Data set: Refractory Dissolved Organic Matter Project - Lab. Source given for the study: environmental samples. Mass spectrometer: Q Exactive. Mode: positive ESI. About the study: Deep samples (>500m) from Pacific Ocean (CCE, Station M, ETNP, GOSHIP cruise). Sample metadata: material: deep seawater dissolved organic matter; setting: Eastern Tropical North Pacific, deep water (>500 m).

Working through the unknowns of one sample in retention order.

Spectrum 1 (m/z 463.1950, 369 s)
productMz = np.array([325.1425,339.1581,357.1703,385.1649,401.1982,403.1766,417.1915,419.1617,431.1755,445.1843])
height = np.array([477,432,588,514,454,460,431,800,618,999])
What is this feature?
Precursor loses H2O to 445.1843. No confident formula. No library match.

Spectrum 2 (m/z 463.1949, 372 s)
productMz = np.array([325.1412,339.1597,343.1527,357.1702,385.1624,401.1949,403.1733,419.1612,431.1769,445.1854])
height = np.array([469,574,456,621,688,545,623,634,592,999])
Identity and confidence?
Precursor loses C2H4O2 to 403.1733. No confident formula. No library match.

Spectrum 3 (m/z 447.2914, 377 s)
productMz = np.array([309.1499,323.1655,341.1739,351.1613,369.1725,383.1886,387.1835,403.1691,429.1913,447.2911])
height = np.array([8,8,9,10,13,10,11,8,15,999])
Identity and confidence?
Composition C21H44NaO8+; not identified further. Another ion of the same compound would help confirm this.

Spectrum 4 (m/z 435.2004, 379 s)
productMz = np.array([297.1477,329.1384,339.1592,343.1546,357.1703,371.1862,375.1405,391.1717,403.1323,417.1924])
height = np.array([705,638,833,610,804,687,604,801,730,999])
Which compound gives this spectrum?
Composition C23H31O8+; not identified further. This scan alone may not settle the call.

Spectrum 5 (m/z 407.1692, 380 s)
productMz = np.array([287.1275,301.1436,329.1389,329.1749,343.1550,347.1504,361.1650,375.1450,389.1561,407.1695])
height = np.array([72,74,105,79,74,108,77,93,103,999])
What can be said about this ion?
Composition C21H27O8+; not identified further. This scan alone may not settle the call.

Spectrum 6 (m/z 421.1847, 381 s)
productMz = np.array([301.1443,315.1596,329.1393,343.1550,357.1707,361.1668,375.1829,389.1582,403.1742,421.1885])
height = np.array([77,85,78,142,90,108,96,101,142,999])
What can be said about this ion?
Precursor loses H2O to 403.1742, CH4O to 389.1582. Formula candidates: C23H25N4O4+ 0.12. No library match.

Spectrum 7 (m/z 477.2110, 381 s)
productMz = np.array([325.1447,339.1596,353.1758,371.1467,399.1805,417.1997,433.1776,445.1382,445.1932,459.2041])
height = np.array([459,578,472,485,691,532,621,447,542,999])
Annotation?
Composition C25H33O9+; not identified further.

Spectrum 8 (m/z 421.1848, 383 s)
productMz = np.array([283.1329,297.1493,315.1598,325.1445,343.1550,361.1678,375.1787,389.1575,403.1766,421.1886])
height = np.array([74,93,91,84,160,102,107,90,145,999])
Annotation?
Precursor loses CH4O to 389.1575, CH2O2 to 375.1787. No confident formula. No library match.

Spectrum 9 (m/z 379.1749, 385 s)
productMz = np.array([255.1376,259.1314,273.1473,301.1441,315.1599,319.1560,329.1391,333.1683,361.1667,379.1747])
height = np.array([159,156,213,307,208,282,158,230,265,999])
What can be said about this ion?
Likely formula C20H26O7 ([M+H]+, ion C20H27O7+). Estimated probability 0.96.
Peak assignments: 255.1376 C17H19O2+; 259.1314 C16H19O3+; 273.1473 C17H21O3+; 333.1683 C19H25O5+ loss of CH2O2; 379.1747 C20H27O7+ (precursor)

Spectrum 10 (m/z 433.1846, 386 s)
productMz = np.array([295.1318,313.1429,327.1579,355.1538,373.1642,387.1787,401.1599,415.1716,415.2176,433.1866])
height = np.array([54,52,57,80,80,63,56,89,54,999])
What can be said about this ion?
Likely formula C23H28O8 ([M+H]+, ion C23H29O8+). Estimated probability 0.73.
Peak assignments: 295.1318 C19H19O3+; 313.1429 C19H21O4+; 327.1579 C20H23O4+; 355.1538 C21H23O5+ loss of C2H6O3; 373.1642 C21H25O6+ loss of C2H4O2; 387.1787 C22H27O6+ loss of CH2O2; 433.1866 C23H29O8+ (precursor)

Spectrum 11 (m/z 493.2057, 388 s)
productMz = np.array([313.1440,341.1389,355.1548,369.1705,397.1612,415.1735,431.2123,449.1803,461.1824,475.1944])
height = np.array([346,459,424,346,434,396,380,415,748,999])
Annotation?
Precursor loses H2O to 475.1944. No confident formula. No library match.

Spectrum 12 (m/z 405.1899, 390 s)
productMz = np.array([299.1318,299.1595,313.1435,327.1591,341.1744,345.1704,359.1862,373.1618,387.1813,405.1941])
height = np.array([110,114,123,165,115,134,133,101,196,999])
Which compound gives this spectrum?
Precursor loses CH2O2 + H2O to 341.1744. Formula candidates: C23H25N4O3+ 0.12. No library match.

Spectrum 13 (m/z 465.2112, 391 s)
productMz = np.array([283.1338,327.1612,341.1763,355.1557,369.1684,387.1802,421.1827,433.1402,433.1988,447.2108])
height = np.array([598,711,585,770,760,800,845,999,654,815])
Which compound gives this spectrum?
Ion formula probably C24H33O9+. This scan alone may not settle the call.

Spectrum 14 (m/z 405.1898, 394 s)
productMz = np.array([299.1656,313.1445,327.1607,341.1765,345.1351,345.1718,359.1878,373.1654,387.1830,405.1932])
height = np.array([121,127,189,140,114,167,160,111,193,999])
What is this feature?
No confident formula. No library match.

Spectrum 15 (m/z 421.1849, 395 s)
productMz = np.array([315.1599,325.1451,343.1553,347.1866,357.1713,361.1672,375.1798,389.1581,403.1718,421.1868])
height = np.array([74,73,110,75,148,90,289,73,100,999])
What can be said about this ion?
Precursor loses CH4O to 389.1581, CH2O2 to 375.1798. No confident formula. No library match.

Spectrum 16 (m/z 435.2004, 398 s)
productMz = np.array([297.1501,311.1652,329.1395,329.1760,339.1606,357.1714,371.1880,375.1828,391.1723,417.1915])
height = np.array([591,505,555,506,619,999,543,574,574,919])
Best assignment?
Composition C23H31O8+; not identified further. This scan alone may not settle the call.

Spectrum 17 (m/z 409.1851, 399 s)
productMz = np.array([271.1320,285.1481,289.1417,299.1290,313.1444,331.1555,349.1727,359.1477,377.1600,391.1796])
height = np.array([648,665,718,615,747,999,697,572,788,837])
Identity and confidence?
Ion formula probably C21H29O8+. This scan alone may not settle the call.

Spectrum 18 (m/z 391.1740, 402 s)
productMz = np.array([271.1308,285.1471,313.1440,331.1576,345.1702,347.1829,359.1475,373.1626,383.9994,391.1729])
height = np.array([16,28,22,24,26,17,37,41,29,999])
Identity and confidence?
Likely formula C21H26O7 ([M+H]+, ion C21H27O7+). Estimated probability 0.86.
Peak assignments: 271.1308 C17H19O3+; 285.1471 C18H21O3+; 347.1829 C20H27O5+ loss of CO2; 359.1475 C20H23O6+ loss of CH4O; 373.1626 C21H25O6+ loss of H2O; 391.1729 C21H27O7+ (precursor)

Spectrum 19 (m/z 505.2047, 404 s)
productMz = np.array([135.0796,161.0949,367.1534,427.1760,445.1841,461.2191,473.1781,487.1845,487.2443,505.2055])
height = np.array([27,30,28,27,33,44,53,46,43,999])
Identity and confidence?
Ion formula probably C26H33O10+. This scan alone may not settle the call. Estimated probability 0.70.
Peak assignments: 135.0796 C9H11O+; 161.0949 C11H13O+; 367.1534 C22H23O5+; 445.1841 C24H29O8+ loss of C2H4O2; 473.1781 C25H29O9+ loss of CH4O; 505.2055 C26H33O10+ (precursor)

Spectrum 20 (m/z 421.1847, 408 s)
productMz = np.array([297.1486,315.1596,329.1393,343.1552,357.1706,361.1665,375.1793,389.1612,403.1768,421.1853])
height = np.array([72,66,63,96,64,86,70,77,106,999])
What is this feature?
Composition C22H29O8+; not identified further. This scan alone may not settle the call.

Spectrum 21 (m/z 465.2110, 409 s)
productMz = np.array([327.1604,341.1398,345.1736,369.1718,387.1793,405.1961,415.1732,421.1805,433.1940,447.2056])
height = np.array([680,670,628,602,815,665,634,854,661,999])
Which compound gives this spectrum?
Ion formula probably C24H33O9+. This scan alone may not settle the call.

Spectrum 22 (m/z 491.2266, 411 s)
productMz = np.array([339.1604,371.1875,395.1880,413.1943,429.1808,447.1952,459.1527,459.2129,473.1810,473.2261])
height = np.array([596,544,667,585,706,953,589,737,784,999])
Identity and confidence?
Ion formula probably C26H35O9+. This scan alone may not settle the call.

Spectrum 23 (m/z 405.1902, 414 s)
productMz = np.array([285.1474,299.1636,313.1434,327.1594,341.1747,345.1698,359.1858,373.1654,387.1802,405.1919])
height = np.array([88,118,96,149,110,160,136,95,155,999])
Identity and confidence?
Precursor loses CH2O2 + H2O to 341.1747. No confident formula. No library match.

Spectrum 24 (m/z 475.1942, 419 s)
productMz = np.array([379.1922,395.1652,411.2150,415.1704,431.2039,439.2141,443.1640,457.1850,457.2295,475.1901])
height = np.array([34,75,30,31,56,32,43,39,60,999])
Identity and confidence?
Precursor loses CO2 to 431.2039. No confident formula. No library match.

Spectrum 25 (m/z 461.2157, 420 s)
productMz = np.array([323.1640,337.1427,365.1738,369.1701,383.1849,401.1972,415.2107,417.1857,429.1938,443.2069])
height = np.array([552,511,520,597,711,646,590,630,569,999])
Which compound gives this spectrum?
Ion formula probably C25H33O8+. Estimated probability 0.61.
Peak assignments: 323.1640 C21H23O3+; 365.1738 C23H25O4+ loss of C2H8O4; 383.1849 C23H27O5+ loss of C2H6O3; 415.2107 C24H31O6+ loss of CH2O2

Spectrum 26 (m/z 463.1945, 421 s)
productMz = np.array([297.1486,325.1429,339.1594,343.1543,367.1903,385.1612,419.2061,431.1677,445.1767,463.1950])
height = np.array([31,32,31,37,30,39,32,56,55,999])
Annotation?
Ion formula probably C24H31O9+. This scan alone may not settle the call. Estimated probability 0.88.
Ranked candidates for C24H30O9 [M+H]+: COC(=O)C1CC(OC(C)=O)C(=O)C2C1(C)CCC1C(=O)OC(C(O)c3ccco3)CC12C, p=0.16; COC(=O)C1CC(OC(C)=O)C(=O)C2C1(C)CCC1C(=O)OC(c3ccoc3CO)CC12C, p=0.13; COC(=O)C1C2C3(CCC(OC(C)=O)C2(C)C(=O)O3)C2CCC3(OC(C)=O)CC12C(=O)C3C, p=0.04; none of these, p=0.67
Peak assignments: 297.1486 C19H21O3+; 325.1429 C20H21O4+; 367.1903 C23H27O4+ loss of CH4O5; 419.2061 C23H31O7+ loss of CO2; 431.1677 C23H27O8+ loss of CH4O; 463.1950 C24H31O9+ (precursor)

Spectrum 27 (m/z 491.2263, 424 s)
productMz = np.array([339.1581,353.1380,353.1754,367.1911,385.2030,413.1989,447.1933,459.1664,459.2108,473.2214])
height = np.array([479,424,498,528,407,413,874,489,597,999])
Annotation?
Ion formula probably C26H35O9+. This scan alone may not settle the call.

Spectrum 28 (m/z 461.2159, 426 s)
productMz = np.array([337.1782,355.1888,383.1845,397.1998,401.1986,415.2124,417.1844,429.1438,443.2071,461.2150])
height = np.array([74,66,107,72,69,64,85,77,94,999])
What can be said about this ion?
Ion formula probably C25H33O8+. Estimated probability 0.61.
Peak assignments: 337.1782 C22H25O3+; 355.1888 C22H27O4+; 383.1845 C23H27O5+ loss of C2H6O3; 397.1998 C24H29O5+ loss of CH2O2 + H2O; 461.2150 C25H33O8+ (precursor)

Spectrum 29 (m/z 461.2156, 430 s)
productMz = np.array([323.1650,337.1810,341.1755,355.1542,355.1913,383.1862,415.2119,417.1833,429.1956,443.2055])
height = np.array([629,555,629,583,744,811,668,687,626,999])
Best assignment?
Composition C25H33O8+; not identified further. This scan alone may not settle the call.

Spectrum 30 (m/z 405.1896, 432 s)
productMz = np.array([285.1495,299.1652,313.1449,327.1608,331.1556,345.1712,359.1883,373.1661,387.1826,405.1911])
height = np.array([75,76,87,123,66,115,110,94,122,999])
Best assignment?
Composition C22H29O7+; not identified further. This scan alone may not settle the call.

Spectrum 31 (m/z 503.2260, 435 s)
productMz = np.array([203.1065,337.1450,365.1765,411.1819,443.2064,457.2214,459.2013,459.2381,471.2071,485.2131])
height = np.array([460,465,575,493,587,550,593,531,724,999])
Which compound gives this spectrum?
Ion formula probably C27H35O9+. Estimated probability 0.87.
Peak assignments: 203.1065 C13H15O2+; 443.2064 C25H31O7+ loss of C2H4O2; 457.2214 C26H33O7+ loss of CH2O2; 459.2013 C25H31O8+ loss of C2H4O; 485.2131 C27H33O8+ loss of H2O

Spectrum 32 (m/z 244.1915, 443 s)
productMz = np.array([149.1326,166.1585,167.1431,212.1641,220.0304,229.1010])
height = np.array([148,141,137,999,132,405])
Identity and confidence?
Likely formula C13H25NO3 ([M+H]+, ion C13H26NO3+). Estimated probability 0.86.
Peak assignments: 149.1326 C11H17+ loss of C2H9NO3; 166.1585 C11H20N+ loss of C2H6O3; 167.1431 C11H19O+ loss of C2H7NO2; 212.1641 C12H22NO2+ loss of CH4O

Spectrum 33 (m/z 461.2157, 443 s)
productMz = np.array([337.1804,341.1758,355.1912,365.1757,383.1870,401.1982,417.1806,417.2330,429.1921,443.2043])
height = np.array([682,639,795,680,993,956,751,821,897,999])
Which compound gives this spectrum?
Composition C25H33O8+; not identified further. This scan alone may not settle the call.

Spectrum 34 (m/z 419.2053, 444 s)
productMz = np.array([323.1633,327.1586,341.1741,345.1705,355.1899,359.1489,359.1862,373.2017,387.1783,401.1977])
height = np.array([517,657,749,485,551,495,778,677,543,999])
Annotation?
Precursor loses CH4O to 387.1783, CH2O2 + H2O to 355.1899. No confident formula. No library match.
